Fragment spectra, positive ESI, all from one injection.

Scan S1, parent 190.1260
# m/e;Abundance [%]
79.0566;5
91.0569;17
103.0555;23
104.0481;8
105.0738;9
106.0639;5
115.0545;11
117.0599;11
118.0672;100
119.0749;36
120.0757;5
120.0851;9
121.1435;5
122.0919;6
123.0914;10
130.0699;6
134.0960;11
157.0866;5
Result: Unassigned. Observed at 47 s.

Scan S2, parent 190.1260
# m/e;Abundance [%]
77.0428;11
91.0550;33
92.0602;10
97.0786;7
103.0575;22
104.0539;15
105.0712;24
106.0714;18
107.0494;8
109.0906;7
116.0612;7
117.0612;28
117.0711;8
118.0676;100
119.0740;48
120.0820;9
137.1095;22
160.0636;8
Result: Not annotated. Observed at 47 s.

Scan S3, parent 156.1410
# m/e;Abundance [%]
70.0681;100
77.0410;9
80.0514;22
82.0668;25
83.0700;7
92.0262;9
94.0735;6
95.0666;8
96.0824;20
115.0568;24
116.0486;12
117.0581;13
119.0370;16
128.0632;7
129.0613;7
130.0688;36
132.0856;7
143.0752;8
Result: No annotation. Observed at 48 s.

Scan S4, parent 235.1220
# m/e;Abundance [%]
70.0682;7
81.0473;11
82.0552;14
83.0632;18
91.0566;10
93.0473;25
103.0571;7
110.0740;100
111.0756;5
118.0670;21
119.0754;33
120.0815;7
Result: Ion formula probably C11H15N4O2+. A better scan would help confirm this. Some main peaks are unassigned, so the spectrum may be mixed. Observed at 48 s.

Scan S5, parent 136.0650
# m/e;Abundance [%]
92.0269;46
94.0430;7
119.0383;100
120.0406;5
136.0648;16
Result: Tentative formulas, best first: C4H11ClN3+ (score 0.39, explains 82%). Precursor loses NH3 to 119.0383. Observed at 48 s.

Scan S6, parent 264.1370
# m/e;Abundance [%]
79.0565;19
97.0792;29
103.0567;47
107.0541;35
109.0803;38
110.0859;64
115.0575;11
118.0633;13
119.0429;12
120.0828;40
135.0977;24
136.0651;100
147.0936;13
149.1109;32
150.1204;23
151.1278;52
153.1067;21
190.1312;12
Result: Unknown. Observed at 48 s.

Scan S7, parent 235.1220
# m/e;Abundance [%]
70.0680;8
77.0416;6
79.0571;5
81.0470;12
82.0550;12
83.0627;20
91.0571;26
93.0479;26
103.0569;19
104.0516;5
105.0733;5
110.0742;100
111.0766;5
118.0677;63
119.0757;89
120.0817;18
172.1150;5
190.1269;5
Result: The ion is C11H15N4O2+. A better scan would help confirm this. Some main peaks are unassigned, so the spectrum may be mixed. Observed at 49 s.

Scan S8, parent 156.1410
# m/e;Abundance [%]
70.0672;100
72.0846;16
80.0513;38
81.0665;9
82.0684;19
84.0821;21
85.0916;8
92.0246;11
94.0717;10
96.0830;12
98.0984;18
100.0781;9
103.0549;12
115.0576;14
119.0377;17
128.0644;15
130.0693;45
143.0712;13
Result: By mass alone: 84.0821 C5H10N+. Observed at 50 s.

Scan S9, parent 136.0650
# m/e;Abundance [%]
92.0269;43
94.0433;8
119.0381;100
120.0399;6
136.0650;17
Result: Tentative formulas, best first: C4H11ClN3+ (score 0.34, explains 65%). Precursor loses NH3 to 119.0381. Observed at 50 s.

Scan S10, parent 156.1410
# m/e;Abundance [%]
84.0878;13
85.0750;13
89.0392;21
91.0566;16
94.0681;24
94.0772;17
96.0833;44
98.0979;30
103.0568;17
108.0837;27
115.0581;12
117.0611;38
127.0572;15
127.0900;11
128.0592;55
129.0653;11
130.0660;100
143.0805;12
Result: By mass alone: 98.0979 C6H12N+. Observed at 50 s.

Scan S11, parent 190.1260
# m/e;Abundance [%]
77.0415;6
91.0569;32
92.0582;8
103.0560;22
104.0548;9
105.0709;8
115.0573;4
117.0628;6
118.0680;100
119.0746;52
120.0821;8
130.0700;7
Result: Unknown. Observed at 50 s.

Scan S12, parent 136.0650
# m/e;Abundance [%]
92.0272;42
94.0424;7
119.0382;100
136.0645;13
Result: Tentative formulas, best first: C4H11ClN3+ (score 0.38, explains 75%). Precursor loses NH3 to 119.0382. Observed at 51 s.

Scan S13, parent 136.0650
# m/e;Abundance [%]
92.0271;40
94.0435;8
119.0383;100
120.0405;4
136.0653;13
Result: Tentative formulas, best first: C4H11ClN3+ (score 0.35, explains 66%). Precursor loses NH3 to 119.0383. Observed at 51 s.

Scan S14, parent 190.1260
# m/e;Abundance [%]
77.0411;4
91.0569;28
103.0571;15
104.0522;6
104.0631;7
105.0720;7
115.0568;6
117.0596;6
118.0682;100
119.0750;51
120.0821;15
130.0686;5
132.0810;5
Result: Unknown. Observed at 52 s.

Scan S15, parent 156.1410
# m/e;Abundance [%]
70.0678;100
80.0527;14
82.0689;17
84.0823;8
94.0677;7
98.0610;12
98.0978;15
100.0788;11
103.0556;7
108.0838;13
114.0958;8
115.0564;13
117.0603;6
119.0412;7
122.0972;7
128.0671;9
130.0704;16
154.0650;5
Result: Precursor loses C4H8 to 100.0788. By mass alone: 98.0978 C6H12N+, 98.0610 C5H8NO+. Observed at 52 s.

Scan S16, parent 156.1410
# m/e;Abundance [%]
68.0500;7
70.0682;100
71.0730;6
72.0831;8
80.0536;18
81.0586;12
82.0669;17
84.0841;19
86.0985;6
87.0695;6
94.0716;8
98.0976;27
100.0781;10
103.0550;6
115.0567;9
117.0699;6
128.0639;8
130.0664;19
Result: Precursor loses C4H8 to 100.0781. By mass alone: 98.0976 C6H12N+. Observed at 54 s.

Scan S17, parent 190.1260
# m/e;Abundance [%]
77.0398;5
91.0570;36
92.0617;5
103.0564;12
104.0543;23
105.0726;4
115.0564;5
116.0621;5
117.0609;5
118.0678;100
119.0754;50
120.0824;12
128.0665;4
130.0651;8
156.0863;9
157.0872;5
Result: By mass alone: 120.0824 C8H10N+. Observed at 56 s.

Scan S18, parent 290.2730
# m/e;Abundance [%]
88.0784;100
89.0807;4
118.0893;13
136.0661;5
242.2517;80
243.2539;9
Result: Ion formula probably C16H36NO3+. Some main peaks are unassigned, so the spectrum may be mixed. Observed at 57 s.

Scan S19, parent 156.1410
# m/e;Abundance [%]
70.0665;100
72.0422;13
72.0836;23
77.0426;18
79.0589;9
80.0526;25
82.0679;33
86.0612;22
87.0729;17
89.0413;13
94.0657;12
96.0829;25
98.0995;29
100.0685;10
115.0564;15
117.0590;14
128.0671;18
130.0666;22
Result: By mass alone: 86.0612 C4H8NO+. Observed at 58 s.

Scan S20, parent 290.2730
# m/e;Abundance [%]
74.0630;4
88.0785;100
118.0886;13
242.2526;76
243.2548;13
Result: Ion formula probably C16H36NO3+. Some main peaks are unassigned, so the spectrum may be mixed. Observed at 59 s.

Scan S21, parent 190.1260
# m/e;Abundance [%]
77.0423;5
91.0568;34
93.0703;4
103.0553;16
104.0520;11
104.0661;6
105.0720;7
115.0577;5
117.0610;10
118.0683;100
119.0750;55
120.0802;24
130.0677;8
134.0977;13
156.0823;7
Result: Unassigned. Observed at 59 s.

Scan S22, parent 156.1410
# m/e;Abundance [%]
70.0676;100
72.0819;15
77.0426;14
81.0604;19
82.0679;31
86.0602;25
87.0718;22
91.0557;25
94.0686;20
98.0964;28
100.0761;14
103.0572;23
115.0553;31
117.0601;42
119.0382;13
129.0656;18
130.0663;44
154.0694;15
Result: By mass alone: 72.0819 C4H10N+. Observed at 59 s.

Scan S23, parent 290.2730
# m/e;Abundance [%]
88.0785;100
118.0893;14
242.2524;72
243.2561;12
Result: Ion formula probably C16H36NO3+. Some main peaks are unassigned, so the spectrum may be mixed. Observed at 60 s.

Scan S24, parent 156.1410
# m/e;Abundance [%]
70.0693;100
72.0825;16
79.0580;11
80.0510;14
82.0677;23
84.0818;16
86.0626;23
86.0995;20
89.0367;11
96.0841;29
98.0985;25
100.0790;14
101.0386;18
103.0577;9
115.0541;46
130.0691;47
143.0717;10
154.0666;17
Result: Precursor loses C4H8 to 100.0790. By mass alone: 84.0818 C5H10N+. Observed at 60 s.

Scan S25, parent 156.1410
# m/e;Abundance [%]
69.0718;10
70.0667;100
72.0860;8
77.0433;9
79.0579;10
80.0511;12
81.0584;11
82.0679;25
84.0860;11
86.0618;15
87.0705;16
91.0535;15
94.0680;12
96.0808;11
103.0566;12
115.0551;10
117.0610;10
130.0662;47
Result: Not annotated. Observed at 61 s.

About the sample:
Source: Bacillus velezensis
Instrument: Xevo G2 Q-Tof
Preparation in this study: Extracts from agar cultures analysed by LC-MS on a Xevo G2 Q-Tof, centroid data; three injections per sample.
Sample: medium: LB; treatment: monoculture (no co-culture partner)
Title: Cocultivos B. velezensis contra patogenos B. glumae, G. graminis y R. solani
Tags: coculture
